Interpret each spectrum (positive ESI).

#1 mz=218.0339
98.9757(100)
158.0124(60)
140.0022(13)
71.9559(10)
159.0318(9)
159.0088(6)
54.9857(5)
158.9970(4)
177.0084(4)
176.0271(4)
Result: Likely calcium adduct ion: CaC6H12NO5+. tR 10.1 min.

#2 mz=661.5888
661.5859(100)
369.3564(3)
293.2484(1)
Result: Tentative composition C44H78NaO2+. Another ion of the same compound would help confirm this. tR 11.2 min.

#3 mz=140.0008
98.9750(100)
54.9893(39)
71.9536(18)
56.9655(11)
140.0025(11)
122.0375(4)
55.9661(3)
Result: Likely inorganic or metal-containing ion. tR 7.0 min.

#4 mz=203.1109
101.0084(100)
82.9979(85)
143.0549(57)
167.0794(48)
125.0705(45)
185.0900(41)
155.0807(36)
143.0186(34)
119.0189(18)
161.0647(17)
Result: Neutral losses: C3H6 to 161.0647. tR 4.0 min.

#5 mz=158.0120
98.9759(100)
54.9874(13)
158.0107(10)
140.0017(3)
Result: Likely inorganic or metal-containing ion. tR 6.8 min.

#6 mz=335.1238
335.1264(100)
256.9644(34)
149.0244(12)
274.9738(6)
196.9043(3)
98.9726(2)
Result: Tentative composition C19H20NaO4+. tR 6.6 min.

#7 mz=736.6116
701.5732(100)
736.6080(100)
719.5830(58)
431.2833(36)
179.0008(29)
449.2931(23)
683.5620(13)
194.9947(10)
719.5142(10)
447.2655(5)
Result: Neutral losses: NH3 to 719.5830, H2O + NH3 to 701.5732. Candidate ion formulas, none certain: C41H86NO7S+ (score 0.10, explains 59%). tR 9.1 min.

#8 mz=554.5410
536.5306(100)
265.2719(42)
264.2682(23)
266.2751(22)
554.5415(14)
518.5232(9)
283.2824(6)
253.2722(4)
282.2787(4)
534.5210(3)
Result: Tentative composition C35H70NO3+. The selected precursor is its M+2 isotope peak. tR 7.1 min.

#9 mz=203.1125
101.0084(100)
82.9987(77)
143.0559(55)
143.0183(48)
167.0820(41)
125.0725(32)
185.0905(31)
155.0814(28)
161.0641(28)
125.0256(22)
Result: Fragments with one fitting formula: 155.0814 C7H11N2O2+. tR 18.2 min.

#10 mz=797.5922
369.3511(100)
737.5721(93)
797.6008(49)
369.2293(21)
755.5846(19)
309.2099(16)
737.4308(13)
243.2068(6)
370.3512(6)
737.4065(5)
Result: Neutral losses: C2H2O to 755.5846, C2H4O2 to 737.5721. tR 11.2 min.

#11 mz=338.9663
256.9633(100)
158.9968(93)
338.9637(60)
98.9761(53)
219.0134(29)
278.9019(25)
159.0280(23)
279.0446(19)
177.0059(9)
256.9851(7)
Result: Likely inorganic or metal-containing ion. tR 5.3 min.

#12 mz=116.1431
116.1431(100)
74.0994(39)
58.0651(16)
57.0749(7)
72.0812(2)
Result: C7H18N+; most likely C7H17N as [M+H]+. No structure assigned. tR 7.6 min.

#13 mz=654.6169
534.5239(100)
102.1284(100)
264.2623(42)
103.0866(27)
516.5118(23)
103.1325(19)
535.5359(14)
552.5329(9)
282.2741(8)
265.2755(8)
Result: Fragments with one fitting formula: 103.0866 C4H11N2O+, 102.1284 C6H16N+. tR 7.2 min.

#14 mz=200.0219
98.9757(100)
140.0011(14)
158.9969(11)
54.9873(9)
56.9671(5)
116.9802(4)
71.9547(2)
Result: Likely calcium adduct ion: CaC6H10NO4+. tR 9.8 min.

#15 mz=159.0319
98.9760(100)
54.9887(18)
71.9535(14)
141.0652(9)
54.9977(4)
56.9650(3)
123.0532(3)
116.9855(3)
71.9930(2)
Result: Likely inorganic or metal-containing ion. tR 6.7 min.

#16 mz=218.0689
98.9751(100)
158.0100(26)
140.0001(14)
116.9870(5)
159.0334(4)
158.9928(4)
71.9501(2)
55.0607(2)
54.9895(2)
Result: Likely calcium adduct ion: CaC7H16NO4+. tR 8.2 min.

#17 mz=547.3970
305.1365(100) C17H21O5+
193.0127(21) C9H5O5+
323.1441(18)
Result: C33H55O6+; most likely C33H54O6 as [M+H]+. No structure assigned. Likely class: Benzene and substituted derivatives. tR 6.8 min.
Ranked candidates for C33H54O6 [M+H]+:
- trioctyl benzene-1,2,4-tricarboxylate, CCCCCCCCOC(=O)c1ccc(C(=O)OCCCCCCCC)c(C(=O)OCCCCCCCC)c1, p=0.18
- Tris(2-ethylhexyl)trimellitate, CCCCC(CC)COC(=O)c1ccc(C(=O)OCC(CC)CCCC)c(C(=O)OCC(CC)CCCC)c1, p=0.12
- tris(6-methylheptyl) benzene-1,2,4-tricarboxylate, CC(C)CCCCCOC(=O)c1ccc(C(=O)OCCCCCC(C)C)c(C(=O)OCCCCCC(C)C)c1, p=0.08
- trioctan-2-yl benzene-1,2,4-tricarboxylate, CCCCCCC(C)OC(=O)c1ccc(C(=O)OC(C)CCCCCC)c(C(=O)OC(C)CCCCCC)c1, p=0.04
- something else, p=0.58

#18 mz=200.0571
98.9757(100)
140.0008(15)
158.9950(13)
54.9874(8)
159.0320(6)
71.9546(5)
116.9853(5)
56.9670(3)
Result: Likely calcium adduct ion: CaC5H15NO3Na+. tR 7.5 min.

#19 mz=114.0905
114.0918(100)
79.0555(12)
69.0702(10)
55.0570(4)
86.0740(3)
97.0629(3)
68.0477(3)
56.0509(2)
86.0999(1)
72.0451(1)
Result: Neutral losses: NH3 to 97.0629, CH3NO to 69.0702, C2H6O to 68.0477. Fragments with one fitting formula: 72.0451 C3H6NO+, 69.0702 C5H9+. tR 18.1 min.

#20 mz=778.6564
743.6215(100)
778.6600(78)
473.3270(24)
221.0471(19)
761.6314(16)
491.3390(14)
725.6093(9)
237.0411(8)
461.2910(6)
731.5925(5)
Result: Neutral losses: NH3 to 761.6314, H2O + NH3 to 743.6215. tR 9.8 min.

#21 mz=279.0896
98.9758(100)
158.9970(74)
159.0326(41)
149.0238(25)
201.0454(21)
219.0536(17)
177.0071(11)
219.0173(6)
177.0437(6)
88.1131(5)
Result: Likely metal adduct ion. tR 9.6 min.

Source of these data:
Study design: Lipidomics of retinal exudates in Coats disease, comparing subretinal fluid and cyst/blood-derived material with plasma from patients and a control. Pooled plasma, lipid standards and experiment pools serve as quality and reference samples.
Run type: standard
Method: positive mode
Material: lipid standards
Title: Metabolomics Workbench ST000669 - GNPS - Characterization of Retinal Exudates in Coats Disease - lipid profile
Tags: Metabolomics Workbench, ST000669, MS analysis
Accession: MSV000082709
